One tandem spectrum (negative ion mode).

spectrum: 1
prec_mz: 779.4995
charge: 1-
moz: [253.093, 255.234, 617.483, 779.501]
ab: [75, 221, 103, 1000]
annotation: ["C9H17O8-", "C16H31O2-", "C35H69O6S-", "C40H75O12S- (precursor)"]
Annotation: Likely formula C40H76O12S ([M-H]-, ion C40H75O12S-). Observed at 9.8 min.
Ranked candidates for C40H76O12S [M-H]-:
CCCCCCCCCCCCCCCC(=O)OC(COC1OC(CS(=O)(=O)O)C(O)C(O)C1O)OC(=O)CCCCCCCCCCCCCCC, p=37%
not listed, p=63%

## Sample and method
Species: Asparagopsis taxiformis
Instrument: Bruker timsTOF
Sampling year: 2023
Extract: crude extract
Material: gametophyte thalli
Time: Winter
This injection: site: Bat galim; fractiontype: Crude
Title: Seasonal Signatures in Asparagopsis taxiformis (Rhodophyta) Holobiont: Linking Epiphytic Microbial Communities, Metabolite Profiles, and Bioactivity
